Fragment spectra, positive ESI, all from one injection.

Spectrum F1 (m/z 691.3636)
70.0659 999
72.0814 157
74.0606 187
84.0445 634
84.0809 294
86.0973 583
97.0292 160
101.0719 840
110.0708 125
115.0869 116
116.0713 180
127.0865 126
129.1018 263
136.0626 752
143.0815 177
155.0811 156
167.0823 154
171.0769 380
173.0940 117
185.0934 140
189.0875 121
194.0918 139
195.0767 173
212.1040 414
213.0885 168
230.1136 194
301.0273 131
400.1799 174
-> Ranked ion formulas (unconfirmed): C35H45F2N10O3+ (100% of fragment height). If right, neutral C35H44F2N10O3, [M+H]+. Under C35H45F2N10O3+: assigned ions: 213.0885 C10H9N6+, 212.1040 C9H14N3O3+, 185.0934 C8H13N2O3+, 171.0769 C7H11N2O3+, 167.0823 C8H11N2O2+, 143.0815 C6H11N2O2+, 127.0865 C6H11N2O+, 116.0713 C5H10NO2+, 115.0869 C5H11N2O+, 110.0708 C5H8N3+, 101.0719 C4H9N2O+, 86.0973 C5H12N+, 84.0809 C5H10N+, 84.0445 C4H6NO+, 74.0606 C3H8NO+, 72.0814 C4H10N+, 70.0659 C4H8N+.

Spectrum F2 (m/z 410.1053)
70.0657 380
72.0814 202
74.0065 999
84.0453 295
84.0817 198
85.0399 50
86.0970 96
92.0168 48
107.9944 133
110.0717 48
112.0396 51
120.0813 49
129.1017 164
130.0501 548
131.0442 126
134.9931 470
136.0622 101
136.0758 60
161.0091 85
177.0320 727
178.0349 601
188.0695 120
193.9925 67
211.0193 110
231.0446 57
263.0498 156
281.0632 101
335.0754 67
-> Losses from the precursor: C5H7NO3 to 281.0632. Fragments with one fitting formula: 136.0622 C5H6N5+, 130.0501 C5H8NO3+, 112.0396 C5H6NO2+, 86.0970 C5H12N+, 84.0817 C5H10N+, 84.0453 C4H6NO+, 72.0814 C4H10N+, 70.0657 C4H8N+.

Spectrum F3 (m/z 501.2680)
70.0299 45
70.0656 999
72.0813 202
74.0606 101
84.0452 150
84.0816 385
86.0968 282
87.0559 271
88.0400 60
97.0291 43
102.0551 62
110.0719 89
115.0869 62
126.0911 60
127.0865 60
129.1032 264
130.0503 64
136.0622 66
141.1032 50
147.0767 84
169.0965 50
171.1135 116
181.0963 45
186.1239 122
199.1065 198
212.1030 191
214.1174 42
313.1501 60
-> Fragments with one fitting formula: 171.1135 C8H15N2O2+, 147.0767 C5H11N2O3+, 141.1032 C7H13N2O+, 136.0622 C5H6N5+, 130.0503 C5H8NO3+, 129.1032 C6H13N2O+, 115.0869 C5H11N2O+, 110.0719 C5H8N3+, 102.0551 C4H8NO2+, 88.0400 C3H6NO2+, 87.0559 C3H7N2O+, 86.0968 C5H12N+, 84.0816 C5H10N+, 84.0452 C4H6NO+, 74.0606 C3H8NO+, 72.0813 C4H10N+, 70.0656 C4H8N+.

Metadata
Organism listed for the study: Rattus norvegicus
Acquired on: Thermo Q Exactive HF-X Orbitrap
Method: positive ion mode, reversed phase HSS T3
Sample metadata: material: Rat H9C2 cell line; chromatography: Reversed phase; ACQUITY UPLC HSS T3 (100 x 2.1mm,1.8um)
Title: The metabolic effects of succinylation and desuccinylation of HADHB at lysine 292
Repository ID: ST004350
